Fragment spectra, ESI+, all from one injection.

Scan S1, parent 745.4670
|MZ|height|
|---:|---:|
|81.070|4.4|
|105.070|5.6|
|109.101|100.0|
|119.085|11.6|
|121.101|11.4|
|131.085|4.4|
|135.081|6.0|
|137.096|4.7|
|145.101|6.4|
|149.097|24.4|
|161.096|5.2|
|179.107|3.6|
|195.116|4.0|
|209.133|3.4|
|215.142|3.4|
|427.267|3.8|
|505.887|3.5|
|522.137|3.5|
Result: Likely formula C46H64O8 ([M+H]+, ion C46H65O8+). Class: Prenol lipids. Observed at 11.0 min.
Peak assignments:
- 81.070 C6H9+
- 105.070 C8H9+
- 109.101 C8H13+
- 119.085 C9H11+
- 121.101 C9H13+
- 131.085 C10H11+
- 135.081 C9H11O+
- 137.096 C9H13O+
- 145.101 C11H13+
- 149.097 C10H13O+
- 161.096 C11H13O+
Structure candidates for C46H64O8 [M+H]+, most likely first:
- CCCC(=O)OCC(C=C=C1C(C)(C)CC(OC(C)=O)CC1(C)O)=CC=CC(C)=CC=CC=C(C)C=CC=C(C)C(=O)CC12OC1(C)CC(O)CC2(C)C, p=0.23
- not listed, p=0.77

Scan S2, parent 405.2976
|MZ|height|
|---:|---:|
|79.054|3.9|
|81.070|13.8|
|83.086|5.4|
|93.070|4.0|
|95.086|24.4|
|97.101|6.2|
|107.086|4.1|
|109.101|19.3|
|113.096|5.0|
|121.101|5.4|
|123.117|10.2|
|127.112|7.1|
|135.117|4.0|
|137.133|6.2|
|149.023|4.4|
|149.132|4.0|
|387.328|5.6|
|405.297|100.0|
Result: Tentative composition C23H42NaO4+. Another ion of the same compound would help confirm this. Observed at 11.0 min.
Peak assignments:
- 79.054 C6H7+
- 81.070 C6H9+
- 83.086 C6H11+
- 93.070 C7H9+
- 95.086 C7H11+
- 97.101 C7H13+
- 107.086 C8H11+
- 109.101 C8H13+
- 113.096 C7H13O+
- 121.101 C9H13+
- 123.117 C9H15+
- 127.112 C8H15O+
- 135.117 C10H15+
- 137.133 C10H17+
- 149.132 C11H17+
- 405.297 C23H42NaO4+ (precursor)

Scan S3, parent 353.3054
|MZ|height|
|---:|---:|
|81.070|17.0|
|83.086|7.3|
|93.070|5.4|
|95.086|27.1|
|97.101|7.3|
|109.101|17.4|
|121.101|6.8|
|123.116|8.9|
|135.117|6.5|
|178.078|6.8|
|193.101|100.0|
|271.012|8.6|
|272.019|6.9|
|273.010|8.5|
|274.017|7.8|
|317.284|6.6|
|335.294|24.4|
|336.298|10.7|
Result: Tentative composition C22H41O3+. Observed at 11.1 min.

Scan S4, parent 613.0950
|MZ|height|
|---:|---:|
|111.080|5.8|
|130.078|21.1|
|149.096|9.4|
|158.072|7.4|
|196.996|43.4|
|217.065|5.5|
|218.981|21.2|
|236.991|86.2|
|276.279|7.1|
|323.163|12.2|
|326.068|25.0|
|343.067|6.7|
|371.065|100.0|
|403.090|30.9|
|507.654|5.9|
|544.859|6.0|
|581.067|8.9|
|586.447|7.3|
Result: By mass alone: 149.096 C10H13O+, 111.080 C7H11O+. Observed at 11.5 min.

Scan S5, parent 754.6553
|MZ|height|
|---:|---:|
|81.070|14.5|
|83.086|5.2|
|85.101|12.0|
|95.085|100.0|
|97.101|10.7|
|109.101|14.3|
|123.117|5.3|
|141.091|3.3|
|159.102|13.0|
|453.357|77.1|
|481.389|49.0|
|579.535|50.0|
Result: Tentative composition C45H88NO7+. Observed at 11.7 min.
Peak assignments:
- 81.070 C6H9+
- 83.086 C6H11+
- 85.101 C6H13+
- 95.085 C7H11+
- 97.101 C7H13+
- 109.101 C8H13+
- 123.117 C9H15+
- 159.102 C8H15O3+
- 453.357 C27H49O5+
- 481.389 C29H53O5+
- 579.535 C37H71O4+

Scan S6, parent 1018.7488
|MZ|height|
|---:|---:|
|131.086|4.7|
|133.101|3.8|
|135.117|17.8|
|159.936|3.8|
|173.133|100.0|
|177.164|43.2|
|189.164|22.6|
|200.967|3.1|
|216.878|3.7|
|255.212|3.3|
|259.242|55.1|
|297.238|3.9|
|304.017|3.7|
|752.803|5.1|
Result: By mass alone: 173.133 C13H17+, 135.117 C10H15+. Observed at 12.0 min.

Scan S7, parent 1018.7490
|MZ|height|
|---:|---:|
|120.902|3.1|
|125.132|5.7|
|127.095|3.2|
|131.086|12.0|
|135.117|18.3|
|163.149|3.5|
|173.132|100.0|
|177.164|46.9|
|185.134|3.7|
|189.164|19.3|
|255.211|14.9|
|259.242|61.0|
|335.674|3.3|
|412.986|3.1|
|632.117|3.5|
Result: By mass alone: 173.132 C13H17+, 135.117 C10H15+, 131.086 C10H11+, 125.132 C9H17+. Observed at 12.7 min.

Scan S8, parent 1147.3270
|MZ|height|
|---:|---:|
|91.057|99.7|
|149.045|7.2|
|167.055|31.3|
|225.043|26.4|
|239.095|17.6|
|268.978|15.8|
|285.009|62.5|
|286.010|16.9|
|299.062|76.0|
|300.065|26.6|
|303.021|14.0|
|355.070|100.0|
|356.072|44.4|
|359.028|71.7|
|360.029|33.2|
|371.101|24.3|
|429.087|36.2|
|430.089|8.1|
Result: Reads as siloxane background ion. Observed at 12.9 min.

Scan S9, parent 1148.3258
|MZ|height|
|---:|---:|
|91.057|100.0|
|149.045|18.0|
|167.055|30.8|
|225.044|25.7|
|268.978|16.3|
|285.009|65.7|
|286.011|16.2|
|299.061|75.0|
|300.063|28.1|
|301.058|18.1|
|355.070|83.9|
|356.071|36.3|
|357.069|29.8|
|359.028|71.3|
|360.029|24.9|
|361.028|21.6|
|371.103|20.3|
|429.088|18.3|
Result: Reads as siloxane background ion. Observed at 13.0 min.

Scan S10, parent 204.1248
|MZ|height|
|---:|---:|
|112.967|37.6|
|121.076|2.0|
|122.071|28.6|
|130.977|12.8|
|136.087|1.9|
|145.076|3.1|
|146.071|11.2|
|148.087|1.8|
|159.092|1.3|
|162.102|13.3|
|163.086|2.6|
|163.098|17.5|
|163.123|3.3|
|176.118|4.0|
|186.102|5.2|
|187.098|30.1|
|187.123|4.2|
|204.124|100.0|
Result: Tentative composition C10H14N5+. Observed at 13.1 min.
Peak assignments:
- 121.076 C7H9N2+
- 122.071 C6H8N3+
- 136.087 C7H10N3+
- 145.076 C9H9N2+
- 146.071 C8H8N3+
- 148.087 C8H10N3+
- 162.102 C9H12N3+
- 163.098 C8H11N4+
- 187.098 C10H11N4+
- 204.124 C10H14N5+ (precursor)

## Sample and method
Source given for the study: environmental samples
Instrument: Q Exactive
Method: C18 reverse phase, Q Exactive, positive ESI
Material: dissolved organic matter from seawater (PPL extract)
Extract: solid phase extraction (PPL), methanol
Title: Lab ETNP 2017 and 2018
Keywords: DOM, marine metabolomes
Accession: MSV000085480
